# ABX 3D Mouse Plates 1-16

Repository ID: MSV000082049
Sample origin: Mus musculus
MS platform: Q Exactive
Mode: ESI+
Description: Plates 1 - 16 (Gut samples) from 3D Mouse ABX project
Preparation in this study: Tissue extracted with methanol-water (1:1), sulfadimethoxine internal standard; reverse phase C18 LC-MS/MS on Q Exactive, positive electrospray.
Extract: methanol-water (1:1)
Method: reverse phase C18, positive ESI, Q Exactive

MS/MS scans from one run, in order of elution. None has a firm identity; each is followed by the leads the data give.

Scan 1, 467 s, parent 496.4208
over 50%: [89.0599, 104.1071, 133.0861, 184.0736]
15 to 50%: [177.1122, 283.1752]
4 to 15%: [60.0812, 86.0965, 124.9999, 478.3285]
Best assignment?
By mass alone: 133.0861 C6H13O3+, 104.1071 C5H14NO+, 89.0599 C4H9O2+, 86.0965 C5H12N+.

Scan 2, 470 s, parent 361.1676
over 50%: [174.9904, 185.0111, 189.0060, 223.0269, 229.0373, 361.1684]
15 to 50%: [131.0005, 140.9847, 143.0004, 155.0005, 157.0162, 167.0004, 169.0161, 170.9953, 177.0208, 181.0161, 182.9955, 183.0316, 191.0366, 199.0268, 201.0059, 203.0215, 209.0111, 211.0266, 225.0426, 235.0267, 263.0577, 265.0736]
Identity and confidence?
Reads as nickel adduct ion (NiC17H35O2S+). Estimated probability 0.69.

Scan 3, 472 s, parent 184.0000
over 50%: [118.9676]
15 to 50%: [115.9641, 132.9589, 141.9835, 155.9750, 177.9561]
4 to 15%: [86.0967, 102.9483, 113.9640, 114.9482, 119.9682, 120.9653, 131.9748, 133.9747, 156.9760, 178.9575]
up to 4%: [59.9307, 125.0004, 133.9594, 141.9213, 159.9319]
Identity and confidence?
Likely inorganic or metal-containing ion. Estimated probability 0.80.

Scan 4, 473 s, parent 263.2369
over 50%: [81.0702 [C6H9+], 95.0857 [C7H11+], 245.2266 [C18H29+ (H2O lost)], 263.2372 [C18H31O+ precursor]]
15 to 50%: [67.0547 [C5H7+], 93.0700 [C7H9+], 109.1014 [C8H13+], 121.1014 [C9H13+], 123.1171 [C9H15+], 133.1014 [C10H13+], 147.1171 [C11H15+], 161.1327 [C12H17+]]
4 to 15%: [55.0548 [C4H7+], 57.0706 [C4H9+], 69.0704 [C5H9+], 79.0546 [C6H7+], 83.0857 [C6H11+], 91.0546 [C7H7+], 97.1014 [C7H13+], 105.0700 [C8H9+], 107.0857 [C8H11+], 119.0859 [C9H11+], 135.1172 [C10H15+], 137.1325 [C10H17+], 149.1327 [C11H17+], 163.1486 [C12H19+], 165.1642 [C12H21+ (C6H10O lost)], 175.1487 [C13H19+ (C5H12O lost)]]
What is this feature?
Ion formula C18H31O+; adduct and structure open. Estimated probability 1.00.

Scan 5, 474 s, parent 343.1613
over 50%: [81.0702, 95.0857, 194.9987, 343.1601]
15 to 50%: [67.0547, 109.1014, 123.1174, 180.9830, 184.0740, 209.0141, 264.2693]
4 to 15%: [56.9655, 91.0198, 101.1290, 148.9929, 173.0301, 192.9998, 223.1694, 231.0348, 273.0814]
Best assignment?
By mass alone: 123.1174 C9H15+, 109.1014 C8H13+, 95.0857 C7H11+, 81.0702 C6H9+, 67.0547 C5H7+.

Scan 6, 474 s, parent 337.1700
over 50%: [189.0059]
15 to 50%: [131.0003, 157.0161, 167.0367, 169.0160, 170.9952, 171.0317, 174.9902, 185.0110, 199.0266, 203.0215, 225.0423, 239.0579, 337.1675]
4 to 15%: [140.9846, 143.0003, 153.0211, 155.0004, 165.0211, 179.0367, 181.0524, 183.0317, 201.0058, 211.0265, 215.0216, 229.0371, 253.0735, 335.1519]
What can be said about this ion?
Reads as nickel adduct ion (NiC15H35O2S+). Estimated probability 0.66.

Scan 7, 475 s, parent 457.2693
over 50%: [457.2701 [C22H43NaO6P+ precursor]]
15 to 50%: [85.0287 [C4H5O2+], 191.0083 [C4H9NaO5P+]]
4 to 15%: [134.9818 [CH5NaO4P+], 330.1628]
up to 4%: [196.1106 [C11H16O3+•], 269.9106, 361.0180]
What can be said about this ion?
Tentative composition C22H43NaO6P+. Estimated probability 0.53.
Structure candidates for C22H43O6P [M+Na]+, most likely first: CCCCCCCCCCCCCCCCCC(=O)OCC1COP(=O)(OC)O1 (in silico), p=0.10; none of these, p=0.90

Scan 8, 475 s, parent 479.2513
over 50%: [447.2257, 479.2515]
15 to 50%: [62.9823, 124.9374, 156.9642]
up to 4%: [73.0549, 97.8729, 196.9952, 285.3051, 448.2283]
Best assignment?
Tentative composition C26H36N2NaO5+. Another ion of the same compound would help confirm this.
